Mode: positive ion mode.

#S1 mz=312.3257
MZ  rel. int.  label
57.0708  0.022  C4H9+
69.0708  0.006  C5H9+
71.0865  0.006  C5H11+
72.0453  0.009  C3H6NO+
75.0203  0.005
83.0860  0.010  C6H11+
83.9811  0.005
102.0919  0.009  C5H12NO+
116.1072  0.024  C6H14NO+
177.0933  0.007
263.1168  0.007
312.3259  1.000  C20H42NO+ precursor
Assignment: [M+H]+ of C20H41NO; a weak lead is N,N-dimethyloctadecanamide, CCCCCCCCCCCCCCCCCC(=O)N(C)C or something close to it. Energy setting: 27.5.
Possible structures for C20H41NO [M+H]+ (probability): N,N-dimethyloctadecanamide, CCCCCCCCCCCCCCCCCC(=O)N(C)C 0.68; something else 0.32

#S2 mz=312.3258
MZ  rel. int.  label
55.0552  0.011  C4H7+
57.0708  0.043  C4H9+
69.0707  0.042  C5H9+
71.0862  0.019  C5H11+
74.0607  0.023  C3H8NO+
83.0858  0.014  C6H11+
85.1015  0.013  C6H13+
88.0764  0.114  C4H10NO+
102.0919  0.076  C5H12NO+
116.1072  0.018  C6H14NO+
130.1218  0.013
244.0513  0.010
312.3259  1.000  C20H42NO+ precursor
Assignment: [M+H]+ of C20H41NO; a weak lead is Icosanamide, CCCCCCCCCCCCCCCCCCCC(N)=O or something close to it. Likely class: Fatty Acyls. Energy setting: 27.5.
Possible structures for C20H41NO [M+H]+ (probability): Icosanamide, CCCCCCCCCCCCCCCCCCCC(N)=O 0.35; something else 0.65

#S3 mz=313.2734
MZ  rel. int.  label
55.0551  0.045  C4H7+
57.0345  0.075  C3H5O+
57.0708  0.379  C4H9+
67.0549  0.054  C5H7+
69.0706  0.059  C5H9+
71.0863  0.270  C5H11+
81.0706  0.087  C6H9+
83.0860  0.063  C6H11+
85.1018  0.147  C6H13+
95.0860  0.107  C7H11+
97.1016  0.019  C7H13+
109.1014  0.063  C8H13+
313.2734  1.000  C19H37O3+ precursor
Assignment: Probably MG 16:0, C19H38O4, as [M+H-H2O]+. Energy setting: 27.5.

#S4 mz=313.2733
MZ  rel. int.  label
55.0552  0.024  C4H7+
57.0344  0.154  C3H5O+
57.0708  0.494  C4H9+
67.0551  0.097  C5H7+
69.0707  0.071  C5H9+
71.0863  0.344  C5H11+
81.0706  0.130  C6H9+
83.0863  0.080  C6H11+
85.1019  0.188  C6H13+
95.0861  0.158  C7H11+
97.1016  0.025  C7H13+
109.1014  0.084  C8H13+
239.2363  0.023
313.2736  1.000  C19H37O3+ precursor
Assignment: Probably MG 16:0, C19H38O4, as [M+H-H2O]+. Energy setting: 27.5.

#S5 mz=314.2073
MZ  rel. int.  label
70.0660  0.206  C4H8N+
72.0816  1.000  C4H10N+
86.0971  0.102  C5H12N+
116.0709  0.957  C5H10NO2+
171.1492  0.328  C9H19N2O+
199.1441  0.223  C10H19N2O2+
270.0756  0.147
Assignment: [M+H]+ of C15H27N3O4; a weak lead is Val-Val-Pro, CC(C)C(N)C(=O)NC(C(=O)N1CCCC1C(=O)O)C(C)C or something close to it. Likely class: Carboxylic acids and derivatives. Energy setting: 27.5.
Possible structures for C15H27N3O4 [M+H]+ (probability): Val-Val-Pro, CC(C)C(N)C(=O)NC(C(=O)N1CCCC1C(=O)O)C(C)C 0.61; something else 0.39

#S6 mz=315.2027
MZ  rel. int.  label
72.0451  0.051  C3H6NO+
76.0513  0.253
79.0549  0.051  C6H7+
83.0499  0.100  C5H7O+
93.0704  0.055  C7H9+
96.0562  0.074  C4H6N3+
97.0642  0.045  C6H9O+
118.0501  0.113  C4H8NO3+
119.0732  0.067  C8H9N+•
139.1118  0.634  C9H15O+
160.0717  0.151  C5H10N3O3+
177.0983  0.179  C5H13N4O3+
214.1548  0.112  C10H20N3O2+
315.2025  1.000  C14H27N4O4+ precursor
Assignment: Tentative composition C14H27N4O4+. Energy setting: 27.5.

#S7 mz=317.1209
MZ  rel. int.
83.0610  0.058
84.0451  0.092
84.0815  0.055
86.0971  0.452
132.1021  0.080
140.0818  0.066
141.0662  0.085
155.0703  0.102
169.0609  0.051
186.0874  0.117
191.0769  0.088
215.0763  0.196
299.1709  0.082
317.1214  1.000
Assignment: Fragments with one fitting formula: 169.0609 C7H9N2O3+, 155.0703 C8H11O3+, 141.0662 C6H9N2O2+, 140.0818 C6H10N3O+, 132.1021 C6H14NO2+, 86.0971 C5H12N+, 84.0451 C4H6NO+, 83.0610 C4H7N2+. Energy setting: 27.5.

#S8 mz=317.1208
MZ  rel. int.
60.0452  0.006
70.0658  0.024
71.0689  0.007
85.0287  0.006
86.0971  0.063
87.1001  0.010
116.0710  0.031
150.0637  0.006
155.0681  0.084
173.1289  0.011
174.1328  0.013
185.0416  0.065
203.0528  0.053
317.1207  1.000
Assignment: Precursor loses C6H10O5 to 155.0681. Fragments with one fitting formula: 116.0710 C5H10NO2+, 86.0971 C5H12N+, 85.0287 C4H5O2+, 70.0658 C4H8N+. Energy setting: 27.5.

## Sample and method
Source given for the study: Astragalus membranaceus
Instrument: Q Exactive
Title: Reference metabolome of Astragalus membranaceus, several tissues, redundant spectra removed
